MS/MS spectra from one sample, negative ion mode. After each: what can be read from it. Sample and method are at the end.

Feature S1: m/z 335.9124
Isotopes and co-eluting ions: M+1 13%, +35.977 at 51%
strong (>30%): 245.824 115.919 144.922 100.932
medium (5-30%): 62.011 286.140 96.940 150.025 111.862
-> Reads as inorganic or metal-containing ion. Confidence 0.80. Observed at 40.6 min. CE 21.5.

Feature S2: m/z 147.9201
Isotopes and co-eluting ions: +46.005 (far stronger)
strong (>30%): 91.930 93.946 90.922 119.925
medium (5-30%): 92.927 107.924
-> Reads as inorganic or metal-containing ion. Confidence 0.80. Observed at 40.7 min. CE 21.5.

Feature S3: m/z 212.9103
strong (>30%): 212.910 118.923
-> Reads as inorganic or metal-containing ion. Confidence 0.80. Observed at 40.7 min. CE 21.5.

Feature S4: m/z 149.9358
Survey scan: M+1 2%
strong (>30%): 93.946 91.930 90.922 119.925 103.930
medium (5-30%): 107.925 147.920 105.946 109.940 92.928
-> Reads as inorganic or metal-containing ion. Confidence 0.80. Observed at 40.7 min. CE 21.5.

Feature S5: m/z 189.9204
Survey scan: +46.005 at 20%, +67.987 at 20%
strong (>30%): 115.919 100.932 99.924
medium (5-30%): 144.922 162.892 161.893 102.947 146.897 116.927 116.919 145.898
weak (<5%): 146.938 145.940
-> Reads as inorganic or metal-containing ion. Confidence 0.80. Observed at 40.7 min. CE 21.5.

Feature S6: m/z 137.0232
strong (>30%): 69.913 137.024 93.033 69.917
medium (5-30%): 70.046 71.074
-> Reads as inorganic or metal-containing ion. Confidence 0.80. The spectrum may be mixed. Observed at 40.6 min. CE 21.5.

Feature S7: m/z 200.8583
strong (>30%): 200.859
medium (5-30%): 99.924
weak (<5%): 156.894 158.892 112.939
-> Reads as inorganic or metal-containing ion. Confidence 0.80. Observed at 40.7 min. CE 21.5.

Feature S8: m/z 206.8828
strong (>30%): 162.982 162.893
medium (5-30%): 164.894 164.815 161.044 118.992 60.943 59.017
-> Reads as inorganic or metal-containing ion. Confidence 0.80. The spectrum may be mixed. Observed at 40.7 min. CE 21.5.

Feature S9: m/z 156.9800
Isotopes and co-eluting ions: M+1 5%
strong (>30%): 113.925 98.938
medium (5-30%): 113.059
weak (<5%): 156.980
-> Reads as inorganic or metal-containing ion. Confidence 0.80. Observed at 40.7 min. CE 21.5.

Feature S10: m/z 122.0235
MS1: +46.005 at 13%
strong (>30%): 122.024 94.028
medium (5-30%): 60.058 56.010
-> Reads as inorganic or metal-containing ion. A better scan would help confirm this. Confidence 0.78. Observed at 40.7 min. CE 21.5.

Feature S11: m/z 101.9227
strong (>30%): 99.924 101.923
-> Reads as inorganic or metal-containing ion. A better scan would help confirm this. Confidence 0.78. The spectrum may be mixed. Observed at 40.7 min. CE 21.5.

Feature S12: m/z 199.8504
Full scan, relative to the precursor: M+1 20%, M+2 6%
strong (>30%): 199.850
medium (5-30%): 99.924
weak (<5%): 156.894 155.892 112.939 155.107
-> Reads as inorganic or metal-containing ion. Confidence 0.80. Observed at 40.7 min. CE 21.5.

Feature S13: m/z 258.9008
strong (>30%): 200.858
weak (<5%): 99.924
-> Reads as inorganic or metal-containing ion. A better scan would help confirm this. Confidence 0.78. Observed at 40.7 min. CE 21.5.

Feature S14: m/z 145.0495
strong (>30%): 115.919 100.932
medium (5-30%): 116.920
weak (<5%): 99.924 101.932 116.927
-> Reads as inorganic or metal-containing ion. Confidence 0.80. The spectrum may be mixed. Observed at 40.7 min. CE 21.5.

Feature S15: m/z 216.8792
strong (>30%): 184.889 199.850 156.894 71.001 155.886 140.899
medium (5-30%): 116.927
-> Reads as inorganic or metal-containing ion. Confidence 0.80. The spectrum may be mixed. Observed at 40.7 min. CE 21.5.

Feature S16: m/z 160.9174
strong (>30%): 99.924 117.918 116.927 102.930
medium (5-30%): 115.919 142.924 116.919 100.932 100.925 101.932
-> Reads as inorganic or metal-containing ion. Confidence 0.80. The spectrum may be mixed. Observed at 40.7 min. CE 21.5.

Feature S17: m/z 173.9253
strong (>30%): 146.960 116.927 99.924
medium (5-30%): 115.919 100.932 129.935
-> Reads as inorganic or metal-containing ion. Confidence 0.80. Observed at 40.7 min. CE 21.5.

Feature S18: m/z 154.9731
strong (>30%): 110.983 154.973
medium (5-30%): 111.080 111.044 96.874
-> Reads as inorganic or metal-containing ion. Confidence 0.80. Observed at 40.6 min. CE 21.5.

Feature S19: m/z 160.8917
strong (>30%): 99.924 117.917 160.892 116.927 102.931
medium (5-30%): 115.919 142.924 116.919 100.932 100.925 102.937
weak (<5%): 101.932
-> Reads as inorganic or metal-containing ion. Confidence 0.80. The spectrum may be mixed. Observed at 40.7 min. CE 21.5.

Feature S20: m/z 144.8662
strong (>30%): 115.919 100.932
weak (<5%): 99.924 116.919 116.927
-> Reads as inorganic or metal-containing ion. Confidence 0.80. The spectrum may be mixed. Observed at 40.7 min. CE 21.5.

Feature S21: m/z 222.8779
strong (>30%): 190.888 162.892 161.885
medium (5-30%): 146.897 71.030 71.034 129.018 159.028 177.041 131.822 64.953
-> Reads as inorganic or metal-containing ion. Confidence 0.80. Observed at 40.7 min. CE 21.5.

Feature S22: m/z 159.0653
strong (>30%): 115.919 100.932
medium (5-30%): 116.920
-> Reads as inorganic or metal-containing ion. Confidence 0.80. The spectrum may be mixed. Observed at 40.7 min. CE 21.5.

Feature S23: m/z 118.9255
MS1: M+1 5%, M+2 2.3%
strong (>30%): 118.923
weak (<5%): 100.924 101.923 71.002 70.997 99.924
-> Reads as inorganic or metal-containing ion. Confidence 0.80. Observed at 40.7 min. CE 21.5.

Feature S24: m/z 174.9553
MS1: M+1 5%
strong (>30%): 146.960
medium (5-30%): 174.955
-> Reads as inorganic or metal-containing ion. A better scan would help confirm this. Confidence 0.78. Observed at 40.7 min. CE 21.5.

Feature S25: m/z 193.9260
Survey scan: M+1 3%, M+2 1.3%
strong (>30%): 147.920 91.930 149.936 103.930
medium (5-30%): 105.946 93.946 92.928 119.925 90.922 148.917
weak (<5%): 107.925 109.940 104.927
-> Reads as inorganic or metal-containing ion. Confidence 0.80. Observed at 40.7 min. CE 21.5.

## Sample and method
Source: Solanum lycopersicum
Mass spectrometer: Thermo Q Exactive Plus Orbitrap
Strain: Moneymaker
Material: roots
Treatment: hypoxia (48 h waterlogging)
Method: C30 reversed phase, negative mode
Extract: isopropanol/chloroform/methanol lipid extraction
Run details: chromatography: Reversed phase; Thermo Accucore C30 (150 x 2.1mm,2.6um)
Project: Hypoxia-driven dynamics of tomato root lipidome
